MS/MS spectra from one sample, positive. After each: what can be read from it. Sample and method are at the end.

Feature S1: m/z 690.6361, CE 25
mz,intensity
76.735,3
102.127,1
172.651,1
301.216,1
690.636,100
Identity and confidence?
The ion is C42H85NNaO4+. This ion alone may not settle the call. Elutes at 13.8 min.

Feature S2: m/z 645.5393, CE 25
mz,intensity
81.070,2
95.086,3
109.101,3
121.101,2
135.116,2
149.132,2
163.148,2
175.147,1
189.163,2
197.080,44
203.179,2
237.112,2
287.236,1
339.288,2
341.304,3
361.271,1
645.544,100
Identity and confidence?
Ion C39H74NaO5+, likely [M+Na]+ of C39H74O5; structure open. Class: Glycerolipids. Elutes at 13.0 min.
Annotated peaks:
- 645.544 precursor
- 341.304 C21H41O3+
- 203.179 C15H23+
- 197.080 C10H13O4+
- 189.163 C14H21+
- 149.132 C11H17+
- 135.116 C10H15+
- 109.101 C8H13+
- 95.086 C7H11+
- 81.070 C6H9+

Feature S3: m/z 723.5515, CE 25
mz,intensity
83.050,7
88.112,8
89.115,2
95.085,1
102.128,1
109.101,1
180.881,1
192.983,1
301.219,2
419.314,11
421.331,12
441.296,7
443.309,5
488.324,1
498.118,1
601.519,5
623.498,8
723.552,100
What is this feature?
Tentative composition C44H76NaO6+. Elutes at 12.9 min.
Annotated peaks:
- 723.552 precursor
- 419.314 C24H44NaO4+
- 109.101 C8H13+
- 95.085 C7H11+
- 83.050 C5H7O+

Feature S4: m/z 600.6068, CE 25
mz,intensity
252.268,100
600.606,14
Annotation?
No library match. Candidate ion formulas, none certain: C41H78NO+ 0.83. Elutes at 13.3 min.

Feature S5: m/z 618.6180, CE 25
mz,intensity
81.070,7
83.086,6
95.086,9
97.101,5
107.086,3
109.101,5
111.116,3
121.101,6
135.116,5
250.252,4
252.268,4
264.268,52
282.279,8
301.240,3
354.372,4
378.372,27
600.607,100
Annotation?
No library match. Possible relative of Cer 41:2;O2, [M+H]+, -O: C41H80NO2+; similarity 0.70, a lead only. Candidate ion formulas, none certain: C41H80NO2+ 0.96. Assuming C41H80NO2+: fragment formulas: 600.607 C41H78NO+, 282.279 C18H36NO+, 264.268 C18H34N+, 250.252 C17H32N+, 135.116 C10H15+, 121.101 C9H13+, 109.101 C8H13+, 97.101 C7H13+, 95.086 C7H11+, 83.086 C6H11+, 81.070 C6H9+. The spectrum may be mixed. Elutes at 12.6 min.

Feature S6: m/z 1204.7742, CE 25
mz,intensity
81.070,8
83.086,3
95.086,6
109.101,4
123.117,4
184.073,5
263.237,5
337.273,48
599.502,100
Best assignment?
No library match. Formula: undetermined. By mass alone: 95.086 C7H11+, 81.070 C6H9+. Elutes at 12.9 min.

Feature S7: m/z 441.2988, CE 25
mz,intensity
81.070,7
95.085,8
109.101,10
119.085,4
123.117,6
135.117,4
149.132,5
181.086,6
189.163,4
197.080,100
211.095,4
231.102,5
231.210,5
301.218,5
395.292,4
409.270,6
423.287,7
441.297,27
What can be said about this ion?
Tentative composition C28H41O4+. Elutes at 13.1 min.
Annotated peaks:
- 441.297 precursor
- 301.218 C20H29O2+
- 231.102 C14H15O3+
- 197.080 C10H13O4+
- 181.086 C10H13O3+
- 149.132 C11H17+
- 135.117 C10H15+
- 123.117 C9H15+
- 119.085 C9H11+
- 109.101 C8H13+
- 95.085 C7H11+
- 81.070 C6H9+

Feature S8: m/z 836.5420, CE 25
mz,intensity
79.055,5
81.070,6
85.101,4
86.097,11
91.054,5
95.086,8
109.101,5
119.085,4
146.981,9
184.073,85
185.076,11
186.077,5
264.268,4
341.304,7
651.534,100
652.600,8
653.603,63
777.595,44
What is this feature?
The ion is C46H79NO10P+. Elutes at 12.4 min.

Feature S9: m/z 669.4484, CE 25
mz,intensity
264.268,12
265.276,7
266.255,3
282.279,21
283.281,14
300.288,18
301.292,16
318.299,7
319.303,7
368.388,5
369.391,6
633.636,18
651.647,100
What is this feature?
Tentative composition C39H66KO6+. This ion alone may not settle the call. Much of the strong signal is not assigned to this ion. Elutes at 12.9 min.

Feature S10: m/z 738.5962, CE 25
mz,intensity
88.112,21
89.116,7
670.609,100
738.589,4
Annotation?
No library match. Candidate ion formulas, none certain: C42H80N3O7+ 0.10. By mass alone: 88.112 C5H14N+. Elutes at 13.2 min.

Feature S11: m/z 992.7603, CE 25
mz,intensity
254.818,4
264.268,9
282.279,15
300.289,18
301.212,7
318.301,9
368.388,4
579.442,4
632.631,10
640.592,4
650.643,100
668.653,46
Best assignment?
Ion C54H106NO14+, likely [M+H]+ of C54H105NO14; structure open. Class: Sphingolipids. Elutes at 12.5 min.
Annotated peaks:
- 650.643 C42H84NO3+
- 318.301 C18H40NO3+
- 300.289 C18H38NO2+
- 282.279 C18H36NO+
- 264.268 C18H34N+

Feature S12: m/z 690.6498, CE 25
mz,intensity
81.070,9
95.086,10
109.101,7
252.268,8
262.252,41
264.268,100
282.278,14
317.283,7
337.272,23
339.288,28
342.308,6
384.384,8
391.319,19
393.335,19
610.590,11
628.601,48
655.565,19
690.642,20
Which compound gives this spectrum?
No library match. Formula: undetermined. By mass alone: 109.101 C8H13+, 95.086 C7H11+, 81.070 C6H9+. Elutes at 12.4 min.

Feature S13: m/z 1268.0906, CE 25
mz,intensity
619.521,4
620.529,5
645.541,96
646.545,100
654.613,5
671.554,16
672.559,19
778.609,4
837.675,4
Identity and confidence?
Tentative composition C78H148NaO10+. A better scan would help confirm this. Much of the strong signal is not assigned to this ion. Elutes at 13.1 min.

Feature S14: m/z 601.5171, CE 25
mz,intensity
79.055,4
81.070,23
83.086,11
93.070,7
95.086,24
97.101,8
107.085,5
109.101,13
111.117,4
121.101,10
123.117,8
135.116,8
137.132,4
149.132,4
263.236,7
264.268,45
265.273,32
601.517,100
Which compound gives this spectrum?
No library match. Formula: undetermined. By mass alone: 149.132 C11H17+, 137.132 C10H17+, 135.116 C10H15+, 123.117 C9H15+, 121.101 C9H13+, 111.117 C8H15+, 109.101 C8H13+, 107.085 C8H11+, 97.101 C7H13+, 95.086 C7H11+, 93.070 C7H9+, 83.086 C6H11+, 81.070 C6H9+, 79.055 C6H7+. Elutes at 12.9 min.

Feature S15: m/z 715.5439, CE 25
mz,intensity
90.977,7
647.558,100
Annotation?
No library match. Candidate ion formulas, none certain: C41H80O5PS+ 0.13. Elutes at 14.0 min.

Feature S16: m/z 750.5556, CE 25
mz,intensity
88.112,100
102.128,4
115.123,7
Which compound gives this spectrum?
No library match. Candidate ion formulas, none certain: C49H72N3O3+ 0.34. By mass alone: 115.123 C6H15N2+, 88.112 C5H14N+. Elutes at 13.9 min.

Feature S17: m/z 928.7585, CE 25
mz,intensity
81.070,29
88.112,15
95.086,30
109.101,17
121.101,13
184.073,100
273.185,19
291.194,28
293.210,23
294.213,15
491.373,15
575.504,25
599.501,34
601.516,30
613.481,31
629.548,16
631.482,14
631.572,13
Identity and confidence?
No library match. Formula: undetermined. By mass alone: 121.101 C9H13+, 109.101 C8H13+, 95.086 C7H11+, 88.112 C5H14N+, 81.070 C6H9+. Elutes at 12.4 min.

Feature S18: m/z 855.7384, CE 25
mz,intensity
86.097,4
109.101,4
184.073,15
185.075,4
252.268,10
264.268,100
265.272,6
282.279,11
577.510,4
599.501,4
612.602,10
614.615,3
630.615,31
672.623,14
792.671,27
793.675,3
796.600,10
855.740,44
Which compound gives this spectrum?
Ion C50H99N2O8+, likely [M+NH4]+ of C50H95NO8; structure open. Elutes at 12.3 min.
Annotated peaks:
- 855.740 precursor
- 792.671 C48H90NO7+
- 599.501 C34H67N2O6+
- 282.279 C18H36NO+
- 264.268 C18H34N+
- 184.073 C9H12O4+•
- 109.101 C8H13+
- 86.097 C5H12N+

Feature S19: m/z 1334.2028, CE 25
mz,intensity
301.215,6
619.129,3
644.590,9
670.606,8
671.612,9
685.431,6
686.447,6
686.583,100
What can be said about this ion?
The ion is C84H162KN2O6+. This ion alone may not settle the call. Much of the strong signal is not assigned to this ion. Elutes at 13.3 min.

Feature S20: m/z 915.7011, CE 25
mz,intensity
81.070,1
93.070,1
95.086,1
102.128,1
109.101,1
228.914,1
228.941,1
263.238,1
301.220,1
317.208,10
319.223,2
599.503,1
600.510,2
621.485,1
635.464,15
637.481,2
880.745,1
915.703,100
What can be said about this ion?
Tentative composition C57H96NaO7+. Elutes at 13.7 min.
Annotated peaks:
- 915.703 precursor
- 635.464 C39H64NaO5+
- 621.485 C39H66NaO4+
- 317.208 C18H30NaO3+
- 263.238 C18H31O+
- 109.101 C8H13+
- 95.086 C7H11+
- 93.070 C7H9+
- 81.070 C6H9+

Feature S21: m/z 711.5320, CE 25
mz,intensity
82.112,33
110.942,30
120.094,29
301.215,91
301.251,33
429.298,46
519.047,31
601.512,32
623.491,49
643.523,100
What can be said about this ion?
The ion is C43H76KO5+. This ion alone may not settle the call. Elutes at 12.7 min.

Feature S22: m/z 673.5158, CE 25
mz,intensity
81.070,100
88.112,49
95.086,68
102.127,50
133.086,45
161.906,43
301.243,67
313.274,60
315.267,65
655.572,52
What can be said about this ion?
Tentative composition C40H74KO5+. Elutes at 12.6 min.
Annotated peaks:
- 315.267 C22H35O+
- 313.274 C19H37O3+
- 95.086 C7H11+
- 81.070 C6H9+

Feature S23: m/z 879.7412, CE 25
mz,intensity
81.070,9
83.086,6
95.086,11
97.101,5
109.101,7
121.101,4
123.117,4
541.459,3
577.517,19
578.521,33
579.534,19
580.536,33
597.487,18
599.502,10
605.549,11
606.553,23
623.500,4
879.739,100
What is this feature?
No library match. Formula: undetermined. By mass alone: 123.117 C9H15+, 121.101 C9H13+, 109.101 C8H13+, 97.101 C7H13+, 95.086 C7H11+, 83.086 C6H11+, 81.070 C6H9+. Elutes at 14.0 min.

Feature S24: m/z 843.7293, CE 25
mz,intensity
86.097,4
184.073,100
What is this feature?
The ion is C49H100N2O6P+. Elutes at 14.0 min.
Annotated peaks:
- 184.073 C5H15NO4P+
- 86.097 C5H12N+

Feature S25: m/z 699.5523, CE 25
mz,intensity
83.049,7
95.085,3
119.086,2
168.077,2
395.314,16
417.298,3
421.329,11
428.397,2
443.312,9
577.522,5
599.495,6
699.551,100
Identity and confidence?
Tentative composition C42H76NaO6+. Elutes at 13.7 min.
Annotated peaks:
- 699.551 precursor
- 577.522 C37H69O4+
- 443.312 C26H44NaO4+
- 421.329 C24H46NaO4+
- 417.298 C24H42NaO4+
- 395.314 C22H44NaO4+
- 119.086 C9H11+
- 95.085 C7H11+
- 83.049 C5H7O+

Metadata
Sample origin: Mus musculus
Instrument: Thermo Q Exactive Plus Orbitrap
This injection: material: liver; method: positive mode, reversed phase C18; treatment: 24 h fasting, no NAC; genotype: wild type
Project: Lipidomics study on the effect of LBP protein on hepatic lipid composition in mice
